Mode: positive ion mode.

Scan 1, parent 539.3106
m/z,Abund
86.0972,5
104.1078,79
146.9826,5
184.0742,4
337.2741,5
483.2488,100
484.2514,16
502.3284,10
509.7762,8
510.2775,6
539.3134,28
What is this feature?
Small ions: 104.1078 C5H14NO+, 86.0972 C5H12N+. Commonly read as 104.1078 (choline), though other structures fit. No confident formula. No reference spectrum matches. RT = 6.3 min

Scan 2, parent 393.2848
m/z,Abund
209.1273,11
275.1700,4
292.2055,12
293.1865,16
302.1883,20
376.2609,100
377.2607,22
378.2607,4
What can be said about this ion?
Tentatively CC(C)(C)C(=O)Nc1cc(NC(=O)C(C)(C)C)cc(NC(=O)C(C)(C)C)c1 (C21H33N3O3, [M+NH4]+). Likely class: Benzene and substituted derivatives. RT = 5.6 min.
Fragment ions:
- 376.2609 C21H34N3O3+ (NH3 lost)
- 302.1883 C19H26O3+•
- 293.1865 C16H25N2O3+
Candidates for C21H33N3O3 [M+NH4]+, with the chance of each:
- CC(C)(C)C(=O)Nc1cc(NC(=O)C(C)(C)C)cc(NC(=O)C(C)(C)C)c1, p=67%
- N-[3,5-bis(2-methylbutanoylamino)phenyl]-2-methylbutanamide, CCC(C)C(=O)Nc1cc(NC(=O)C(C)CC)cc(NC(=O)C(C)CC)c1, p=5%
- other, p=28%

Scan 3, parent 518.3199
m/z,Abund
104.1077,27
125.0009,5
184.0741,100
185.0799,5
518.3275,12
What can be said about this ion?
C26H49NO7P+; most likely C26H48NO7P as [M+H]+. No structure assigned. Likely class: Glycerophospholipids. RT = 6.0 min.
Fragment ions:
- 518.3275 C26H49NO7P+ precursor
- 125.0009 C2H6O4P+
- 104.1077 C5H14NO+

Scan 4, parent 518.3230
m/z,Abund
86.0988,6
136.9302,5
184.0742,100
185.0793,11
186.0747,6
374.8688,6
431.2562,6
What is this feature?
A weak lead: LPC 18:3, C26H48NO7P, [M+H]+. A better scan would help confirm this. RT = 5.9 min.
Fragment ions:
- 431.2562 C22H40O6P+ (C4H9NO lost)

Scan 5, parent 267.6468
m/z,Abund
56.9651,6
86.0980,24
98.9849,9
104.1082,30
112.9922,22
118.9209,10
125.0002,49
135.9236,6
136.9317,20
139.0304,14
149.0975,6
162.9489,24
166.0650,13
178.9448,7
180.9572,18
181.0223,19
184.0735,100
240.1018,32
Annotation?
No confident formula. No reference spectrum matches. RT = 6.3 min

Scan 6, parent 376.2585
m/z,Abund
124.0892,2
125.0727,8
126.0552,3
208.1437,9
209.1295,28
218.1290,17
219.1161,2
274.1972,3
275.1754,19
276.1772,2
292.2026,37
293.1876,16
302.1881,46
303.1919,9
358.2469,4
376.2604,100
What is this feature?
Likely CC(C)(C)C(=O)Nc1cc(NC(=O)C(C)(C)C)cc(NC(=O)C(C)(C)C)c1 (C21H33N3O3, [M+H]+). Likely class: Benzene and substituted derivatives. RT = 5.6 min.
Fragment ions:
- 376.2604 C21H34N3O3+ precursor
- 302.1881 C17H24N3O2+ (C4H10O lost)
- 293.1876 C16H25N2O3+ (C5H9N lost)
- 292.2026 C16H26N3O2+ from *Nc1cc(NC(=O)C(C)(C)C)cc(NC(=O)C(C)(C)C)c1
- 275.1754 C16H23N2O2+ from *c1cc(NC(=O)C(C)(C)C)cc(NC(=O)C(C)(C)C)c1
- 218.1290 C12H16N3O+
- 209.1295 C11H17N2O2+
- 126.0552 C6H8NO2+
- 125.0727 C6H9N2O+
Candidates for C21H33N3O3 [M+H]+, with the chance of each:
- CC(C)(C)C(=O)Nc1cc(NC(=O)C(C)(C)C)cc(NC(=O)C(C)(C)C)c1, p=70%
- other, p=30%

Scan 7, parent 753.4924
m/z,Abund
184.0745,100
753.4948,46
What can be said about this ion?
Tentative composition C44H70N2O6P+. RT = 6.0 min

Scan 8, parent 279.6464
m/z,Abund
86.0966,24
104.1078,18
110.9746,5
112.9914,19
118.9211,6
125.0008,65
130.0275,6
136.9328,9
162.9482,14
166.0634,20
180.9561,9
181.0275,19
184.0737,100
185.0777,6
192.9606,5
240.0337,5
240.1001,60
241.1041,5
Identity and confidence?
No confident formula. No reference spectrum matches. RT = 6.2 min

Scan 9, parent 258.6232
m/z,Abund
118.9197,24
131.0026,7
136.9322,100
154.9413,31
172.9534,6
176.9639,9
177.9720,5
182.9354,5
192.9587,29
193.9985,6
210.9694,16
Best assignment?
Reads as inorganic or metal-containing ion. RT = 6.2 min

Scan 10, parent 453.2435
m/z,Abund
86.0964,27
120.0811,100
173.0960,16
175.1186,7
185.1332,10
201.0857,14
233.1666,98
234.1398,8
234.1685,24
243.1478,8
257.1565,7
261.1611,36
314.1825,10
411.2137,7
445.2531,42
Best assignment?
Small ions: 120.0811 C8H10N+, 86.0964 C5H12N+. Commonly read as 120.0811 (phenylalanine immonium), 86.0964 (leucine or isoleucine immonium), though other structures fit. No confident formula. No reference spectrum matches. RT = 2.8 min

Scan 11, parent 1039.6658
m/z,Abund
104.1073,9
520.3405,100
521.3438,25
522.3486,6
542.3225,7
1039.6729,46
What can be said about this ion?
Tentative composition C52H101N2O14P2+. A better scan would help confirm this. Much of the strong signal is not assigned to this ion. RT = 6.3 min

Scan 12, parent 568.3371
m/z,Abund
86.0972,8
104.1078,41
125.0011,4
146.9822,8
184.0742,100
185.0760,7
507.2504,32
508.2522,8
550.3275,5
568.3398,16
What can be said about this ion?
Likely the lipid LPC 22:6 (C30H50NO7P, [M+H]+). RT = 6.3 min.
Fragment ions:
- 568.3398 C30H51NO7P+ precursor
- 125.0011 C2H6O4P+
- 104.1078 C5H14NO+
- 86.0972 C5H12N+

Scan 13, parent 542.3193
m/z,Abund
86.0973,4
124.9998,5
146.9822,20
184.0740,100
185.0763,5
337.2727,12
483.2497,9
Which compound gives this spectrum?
Tentative composition C26H50NNaO7P+. Likely class: Glycerophospholipids. RT = 6.2 min.
Fragment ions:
- 483.2497 C23H41NaO7P+ (C3H9N lost)
- 337.2727 C19H38NaO3+
- 146.9822 C2H5NaO4P+
- 86.0973 C5H12N+

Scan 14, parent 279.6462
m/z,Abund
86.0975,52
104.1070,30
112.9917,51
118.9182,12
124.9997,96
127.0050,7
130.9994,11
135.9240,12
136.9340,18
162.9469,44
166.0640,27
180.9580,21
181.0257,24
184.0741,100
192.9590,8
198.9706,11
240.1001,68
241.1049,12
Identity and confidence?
No confident formula. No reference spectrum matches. RT = 6.2 min

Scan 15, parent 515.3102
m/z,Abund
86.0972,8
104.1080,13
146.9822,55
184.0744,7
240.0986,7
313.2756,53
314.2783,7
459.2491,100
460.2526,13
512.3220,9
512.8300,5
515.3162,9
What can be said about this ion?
Small ions: 104.1080 C5H14NO+, 86.0972 C5H12N+. No confident formula. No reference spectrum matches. RT = 6.4 min

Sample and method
Source: Homo sapiens
Acquired on: maXis
Study design: Stool and serum metabolomes of patients with inflammatory bowel disease (Crohn's disease, ulcerative colitis) and healthy controls were profiled by untargeted LC-MS/MS. The design compares disease groups and sample types to find molecular signatures of Crohn's disease location and severity.
This injection: material: blood serum; clinical group: inflammatory bowel disease
Dataset: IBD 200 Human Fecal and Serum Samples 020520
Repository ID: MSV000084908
